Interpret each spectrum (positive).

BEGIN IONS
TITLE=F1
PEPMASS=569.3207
569.321 100 C24H50NaO13+ (precursor)
213.126 32
245.098 6
217.103 3 C17H13+
214.130 3
323.201 3
116.072 2
146.065 2
70.067 1
227.087 1
249.113 1
END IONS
Tentatively dodecaethylene glycol, OCCOCCOCCOCCOCCOCCOCCOCCOCCOCCOCCOCCO (C24H50O13, [M+Na]+). Class: Organooxygen compounds. Another ion of the same compound would help confirm this. (p = 0.68). Retention time: 3.3 min.

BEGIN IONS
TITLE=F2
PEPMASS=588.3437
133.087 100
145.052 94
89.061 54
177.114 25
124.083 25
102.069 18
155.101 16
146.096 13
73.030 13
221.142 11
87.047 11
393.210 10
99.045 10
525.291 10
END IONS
Small ions: 89.061 C4H9O2+, 73.030 C3H5O2+. Retention time: 4.2 min.

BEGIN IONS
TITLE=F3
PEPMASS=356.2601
98.098 100 C6H12N+
183.188 50 C11H23N2+
211.183 24 C12H23N2O+
155.120 16 C8H15N2O+
86.098 14 C5H12N+
99.102 8
100.114 8 C6H14N+
243.173 6
69.071 4 C5H9+
184.191 4
127.124 3
130.089 3
END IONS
Tentative composition C18H34N3O4+. (p = 0.70). Retention time: 3.6 min.

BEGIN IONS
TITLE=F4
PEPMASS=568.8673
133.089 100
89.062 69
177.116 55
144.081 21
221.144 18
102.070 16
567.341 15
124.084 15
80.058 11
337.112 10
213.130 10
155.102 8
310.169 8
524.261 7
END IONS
Small ions: 89.062 C4H9O2+. Retention time: 4.1 min.

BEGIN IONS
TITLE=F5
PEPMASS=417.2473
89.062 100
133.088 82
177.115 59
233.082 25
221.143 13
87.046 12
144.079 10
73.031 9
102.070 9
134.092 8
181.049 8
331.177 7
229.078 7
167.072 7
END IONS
Reads as magnesium adduct ion (MgC13H37N4O9+). (p = 0.59). Retention time: 3.7 min.

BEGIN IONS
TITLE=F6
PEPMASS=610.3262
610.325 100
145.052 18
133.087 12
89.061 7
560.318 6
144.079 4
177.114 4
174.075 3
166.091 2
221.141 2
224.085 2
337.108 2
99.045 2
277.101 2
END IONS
Small ions: 89.061 C4H9O2+. Retention time: 4.2 min.

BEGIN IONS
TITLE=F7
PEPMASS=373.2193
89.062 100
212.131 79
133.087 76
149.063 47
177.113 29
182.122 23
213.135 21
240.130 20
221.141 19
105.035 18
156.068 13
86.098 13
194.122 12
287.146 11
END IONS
Small ions: 89.062 C4H9O2+, 86.098 C5H12N+. Retention time: 3.6 min.

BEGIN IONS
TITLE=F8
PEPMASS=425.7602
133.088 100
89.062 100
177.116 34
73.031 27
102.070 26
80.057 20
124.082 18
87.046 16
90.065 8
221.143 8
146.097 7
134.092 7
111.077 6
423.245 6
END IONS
Small ions: 89.062 C4H9O2+, 87.046 C4H7O2+, 73.031 C3H5O2+. Retention time: 3.8 min.

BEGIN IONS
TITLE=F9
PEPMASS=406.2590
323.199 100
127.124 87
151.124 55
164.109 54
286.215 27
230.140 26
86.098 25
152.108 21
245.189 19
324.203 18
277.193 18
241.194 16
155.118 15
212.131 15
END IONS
Small ions: 127.124 C7H15N2+, 86.098 C5H12N+. Retention time: 3.3 min.

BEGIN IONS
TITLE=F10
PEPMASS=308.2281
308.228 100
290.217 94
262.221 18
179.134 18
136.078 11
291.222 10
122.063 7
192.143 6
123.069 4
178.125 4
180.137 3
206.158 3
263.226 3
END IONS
Precursor loses H2O to 290.217, CH2O2 to 262.221. Ranked ion formulas (unconfirmed): C15H34NO3S+, score 0.11. Retention time: 4.2 min.

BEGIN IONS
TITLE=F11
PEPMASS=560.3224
560.322 100 C26H46N3O10+ (precursor)
133.089 23
89.062 12 C4H9O2+
557.313 11
177.116 9
557.814 6
102.069 4
144.081 4 C10H10N+
124.085 3
558.313 3
73.031 2
155.102 2
166.094 2
87.048 2
END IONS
Tentative composition C26H46N3O10+. Another ion of the same compound would help confirm this. (p = 0.57). Retention time: 4.0 min.

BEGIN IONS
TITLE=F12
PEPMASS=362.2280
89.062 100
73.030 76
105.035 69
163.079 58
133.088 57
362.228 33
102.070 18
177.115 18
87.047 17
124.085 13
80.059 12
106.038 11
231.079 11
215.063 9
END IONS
Small ions: 89.062 C4H9O2+, 73.030 C3H5O2+. Retention time: 3.6 min.

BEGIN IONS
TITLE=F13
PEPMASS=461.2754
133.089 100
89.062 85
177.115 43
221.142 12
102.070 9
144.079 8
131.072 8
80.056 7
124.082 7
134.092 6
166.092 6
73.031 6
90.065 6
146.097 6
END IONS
Small ions: 89.062 C4H9O2+, 73.031 C3H5O2+. Retention time: 3.8 min.

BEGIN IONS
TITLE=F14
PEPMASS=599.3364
145.052 100 C6H9O4+
133.088 66 C6H13O3+
89.062 45 C4H9O2+
177.114 43 C8H17O4+
99.046 22 C5H7O2+
166.092 20
437.244 19 C20H37O10+
525.293 19 C24H45O12+ (C3H6O2 lost)
569.321 18 C26H49O13+ (CH2O lost)
393.216 14 C18H33O9+
124.082 14
102.069 14
349.188 12 C16H29O8+
481.264 10 C22H41O11+
END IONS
Tentative composition C27H51O14+. (p = 0.90). Retention time: 4.2 min.
Candidates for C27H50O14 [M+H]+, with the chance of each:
  C=CCOCCOCCOCCOCCOCCOCCOCCOCCOCCOCCOC(=O)CCC(=O)O, p=0.16
  O=C(O)CCC(=O)OCCOCCOCCOCCOCCOCCOCCOCCOCCOC1CCCCO1 (in silico), p=0.08
  other, p=0.76

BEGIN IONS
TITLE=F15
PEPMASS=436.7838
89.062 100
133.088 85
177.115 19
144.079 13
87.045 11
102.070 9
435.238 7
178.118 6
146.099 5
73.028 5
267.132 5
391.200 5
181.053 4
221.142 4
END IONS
Small ions: 89.062 C4H9O2+, 87.045 C4H7O2+. Retention time: 3.8 min.

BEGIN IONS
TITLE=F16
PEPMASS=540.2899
213.125 100 C10H17N2O3+
181.051 18
187.092 17 C8H15N2OS+
215.089 17
214.126 12
337.107 11
116.073 11 C5H10NO2+
267.157 6
216.093 5
160.097 4 C7H14NO3+
116.056 3
117.075 3
159.094 3
217.088 3
END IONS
C25H42N5O6S+; most likely C25H41N5O6S as [M+H]+. No structure assigned. (p = 0.79). Retention time: 3.3 min.

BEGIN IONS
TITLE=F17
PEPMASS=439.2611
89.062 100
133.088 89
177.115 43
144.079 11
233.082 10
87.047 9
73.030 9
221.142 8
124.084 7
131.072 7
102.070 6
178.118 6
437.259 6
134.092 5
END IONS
Small ions: 89.062 C4H9O2+, 73.030 C3H5O2+. Retention time: 3.8 min.

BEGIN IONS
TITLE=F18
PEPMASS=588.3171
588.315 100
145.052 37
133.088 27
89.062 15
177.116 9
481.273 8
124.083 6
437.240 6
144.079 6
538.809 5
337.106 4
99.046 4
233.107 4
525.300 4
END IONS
Small ions: 99.046 C5H7O2+, 89.062 C4H9O2+. Retention time: 4.2 min.

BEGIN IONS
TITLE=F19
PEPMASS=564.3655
133.088 100 C6H13O3+
213.125 65
89.062 54
267.161 54 C15H23O4+
337.107 42
323.200 39
177.113 33 C8H17O4+
249.113 30 C14H17O4+
293.140 21 C16H21O5+
319.111 21
323.151 20
146.068 15
221.138 14 C10H21O5+
301.099 14
END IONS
Tentative composition C24H54NO13+. (p = 0.76). Retention time: 3.3 min.

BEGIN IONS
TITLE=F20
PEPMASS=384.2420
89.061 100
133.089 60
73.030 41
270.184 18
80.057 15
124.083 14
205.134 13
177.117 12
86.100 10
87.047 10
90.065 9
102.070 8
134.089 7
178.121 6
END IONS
Small ions: 89.061 C4H9O2+, 73.030 C3H5O2+. Retention time: 3.7 min.

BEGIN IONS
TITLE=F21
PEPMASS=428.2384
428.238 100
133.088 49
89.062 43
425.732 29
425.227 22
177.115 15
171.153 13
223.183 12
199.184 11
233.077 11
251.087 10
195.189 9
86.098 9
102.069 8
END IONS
Small ions: 89.062 C4H9O2+, 86.098 C5H12N+. Retention time: 3.8 min.

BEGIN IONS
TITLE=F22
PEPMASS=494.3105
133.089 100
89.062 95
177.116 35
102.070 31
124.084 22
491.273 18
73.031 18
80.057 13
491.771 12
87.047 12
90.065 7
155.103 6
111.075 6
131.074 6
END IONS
Small ions: 89.062 C4H9O2+, 73.031 C3H5O2+. Retention time: 3.9 min.

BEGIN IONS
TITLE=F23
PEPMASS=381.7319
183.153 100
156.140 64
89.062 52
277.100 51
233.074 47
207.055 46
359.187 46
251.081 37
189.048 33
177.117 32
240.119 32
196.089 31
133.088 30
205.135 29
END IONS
Small ions: 89.062 C4H9O2+. Retention time: 3.6 min.

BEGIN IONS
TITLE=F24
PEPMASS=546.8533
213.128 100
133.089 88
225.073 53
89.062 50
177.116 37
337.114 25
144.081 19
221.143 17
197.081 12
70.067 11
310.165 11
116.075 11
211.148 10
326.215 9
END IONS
Small ions: 89.062 C4H9O2+, 70.067 C4H8N+. Retention time: 4.0 min.

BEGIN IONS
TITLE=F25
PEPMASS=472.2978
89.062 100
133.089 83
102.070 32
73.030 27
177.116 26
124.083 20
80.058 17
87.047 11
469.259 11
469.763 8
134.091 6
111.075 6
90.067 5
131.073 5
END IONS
Small ions: 89.062 C4H9O2+, 73.030 C3H5O2+. Retention time: 3.9 min.

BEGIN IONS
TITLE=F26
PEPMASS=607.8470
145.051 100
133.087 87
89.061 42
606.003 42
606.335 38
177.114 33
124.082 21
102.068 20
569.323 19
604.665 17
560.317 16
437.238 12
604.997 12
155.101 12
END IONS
Small ions: 89.061 C4H9O2+. Retention time: 4.2 min.

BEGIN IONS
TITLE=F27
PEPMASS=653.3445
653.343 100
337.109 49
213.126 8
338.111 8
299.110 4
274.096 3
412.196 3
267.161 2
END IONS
Tentative composition C28H54NaO15+. Another ion of the same compound would help confirm this. (p = 0.58). Retention time: 3.4 min.

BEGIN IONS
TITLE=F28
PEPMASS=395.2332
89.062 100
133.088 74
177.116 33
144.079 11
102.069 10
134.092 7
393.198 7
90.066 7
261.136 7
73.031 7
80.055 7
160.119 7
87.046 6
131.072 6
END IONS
Reads as magnesium adduct ion (MgC18H33N3O5+). (p = 0.52). Retention time: 3.7 min.

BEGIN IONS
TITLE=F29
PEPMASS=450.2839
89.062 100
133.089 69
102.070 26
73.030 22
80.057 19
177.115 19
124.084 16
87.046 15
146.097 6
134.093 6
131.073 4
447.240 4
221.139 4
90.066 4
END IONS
Small ions: 89.062 C4H9O2+, 87.046 C4H7O2+, 73.030 C3H5O2+. Retention time: 3.8 min.

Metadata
Sample origin: Homo sapiens
Acquired on: maXis
Preparation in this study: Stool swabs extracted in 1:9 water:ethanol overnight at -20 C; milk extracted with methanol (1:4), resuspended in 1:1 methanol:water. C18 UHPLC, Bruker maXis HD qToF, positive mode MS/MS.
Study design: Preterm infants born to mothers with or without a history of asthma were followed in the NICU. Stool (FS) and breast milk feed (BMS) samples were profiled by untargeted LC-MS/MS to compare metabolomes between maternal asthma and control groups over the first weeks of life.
This injection: method: C18 RP-UHPLC, positive mode, Bruker maXis; clinical group: preterm infant; material: milk feed
Project: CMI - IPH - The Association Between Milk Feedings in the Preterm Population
